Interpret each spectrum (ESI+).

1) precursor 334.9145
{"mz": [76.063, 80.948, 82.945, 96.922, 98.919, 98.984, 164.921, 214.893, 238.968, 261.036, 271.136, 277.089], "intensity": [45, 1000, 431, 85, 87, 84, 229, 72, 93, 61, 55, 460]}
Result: Reads as inorganic or metal-containing ion. Estimated probability 0.80. Retention 0.6 min.

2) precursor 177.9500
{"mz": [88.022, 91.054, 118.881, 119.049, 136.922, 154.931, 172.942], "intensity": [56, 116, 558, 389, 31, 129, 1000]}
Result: Reads as inorganic or metal-containing ion. Estimated probability 0.80. Retention 0.7 min.

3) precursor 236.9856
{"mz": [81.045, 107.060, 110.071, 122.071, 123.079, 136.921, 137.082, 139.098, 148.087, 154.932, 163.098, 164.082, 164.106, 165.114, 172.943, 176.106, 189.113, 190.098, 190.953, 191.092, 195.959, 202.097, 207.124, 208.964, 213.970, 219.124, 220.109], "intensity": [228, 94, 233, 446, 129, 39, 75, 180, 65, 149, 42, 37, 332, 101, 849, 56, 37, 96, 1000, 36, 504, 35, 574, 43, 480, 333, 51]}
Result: Reads as inorganic or metal-containing ion. This scan alone may not settle the call. Estimated probability 0.78. Retention 0.7 min.

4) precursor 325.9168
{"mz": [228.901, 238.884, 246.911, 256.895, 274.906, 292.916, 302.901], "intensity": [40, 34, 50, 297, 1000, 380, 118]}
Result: Reads as inorganic or metal-containing ion. Estimated probability 0.80. Retention 0.7 min.

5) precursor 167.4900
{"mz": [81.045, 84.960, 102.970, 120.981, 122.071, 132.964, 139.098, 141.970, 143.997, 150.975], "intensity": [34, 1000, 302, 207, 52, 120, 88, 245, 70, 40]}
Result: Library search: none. No formula scored well. Retention 0.7 min.

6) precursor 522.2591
{"mz": [120.966, 145.998, 176.993, 195.003, 381.242, 399.250, 461.207, 479.217, 522.259], "intensity": [90, 36, 37, 80, 77, 85, 274, 1000, 193], "annotation": ["", "", "", "C3H9NaO6P+", "", "", "C23H35NaO6P+ (C2H7NO lost)", "C23H37NaO7P+ (C2H5N lost)", "C25H42NNaO7P+ (precursor)"]}
Result: A weak lead: LPE 20:5, C25H42NO7P, [M+Na]+. Estimated probability 0.68. Retention 9.7 min.

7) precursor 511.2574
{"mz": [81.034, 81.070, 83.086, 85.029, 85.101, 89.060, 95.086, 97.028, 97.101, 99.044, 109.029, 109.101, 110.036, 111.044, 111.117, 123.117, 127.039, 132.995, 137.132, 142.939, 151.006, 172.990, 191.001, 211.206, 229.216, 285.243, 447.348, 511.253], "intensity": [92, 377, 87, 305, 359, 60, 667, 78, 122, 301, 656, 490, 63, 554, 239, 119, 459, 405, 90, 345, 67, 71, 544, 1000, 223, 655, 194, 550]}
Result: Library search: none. Ranked ion formulas (unconfirmed): C23H43O10S+, score 0.13. Low-mass fragments fit 127.039 C6H7O3+, 123.117 C9H15+, 111.117 C8H15+, 111.044 C6H7O2+, 109.101 C8H13+, 109.029 C6H5O2+, 99.044 C5H7O2+, 97.101 C7H13+, 97.028 C5H5O2+, 95.086 C7H11+, 89.060 C4H9O2+, 85.101 C6H13+, 85.029 C4H5O2+, 83.086 C6H11+, 81.070 C6H9+, 81.034 C5H5O+. Retention 10.0 min.

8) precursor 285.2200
{"mz": [81.070, 85.101, 95.086, 97.101, 105.070, 109.101, 117.070, 119.086, 123.117, 129.070, 131.086, 133.101, 145.101, 157.101, 159.117, 169.101, 171.117, 173.133, 183.117, 185.133, 187.148, 197.133, 199.148, 201.164, 211.148, 225.164, 267.211, 285.221], "intensity": [116, 88, 191, 54, 54, 112, 78, 54, 53, 82, 124, 59, 138, 89, 113, 73, 97, 90, 105, 117, 100, 87, 75, 242, 103, 70, 601, 1000], "annotation": ["C6H9+", "C6H13+", "C7H11+", "C7H13+", "C8H9+", "C8H13+", "C9H9+", "C9H11+", "C9H15+", "C10H9+", "C10H11+", "C10H13+", "C11H13+", "C12H13+", "C12H15+", "C13H13+", "C13H15+", "C13H17+", "C14H15+", "C14H17+", "C14H19+ (C6H10O lost)", "C15H17+ (C5H12O lost)", "C15H19+ (C5H10O lost)", "C15H21+ (C5H8O lost)", "C16H19+ (C4H10O lost)", "C17H21+ (C3H8O lost)", "C20H27+ (H2O lost)", "C20H29O+ (precursor)"]}
Result: A weak lead: FA 20:5, C20H30O2, [M+H-H2O]+. Estimated probability 0.68. Retention 10.1 min.

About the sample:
Source: Pseudo-nitzschia multiseries
Instrument: Q-Exactive
Study design: Untargeted metabolomics of dissolved organic matter from cultures of five Pseudo-nitzschia species and from coastal seawater samples. Cultures were sampled as filtered (DOM) or unfiltered material, alongside culture medium and procedure blanks.
Material: culture dissolved organic matter
Extract: unfiltered
Project: Pseudonitzschia Metabolomes
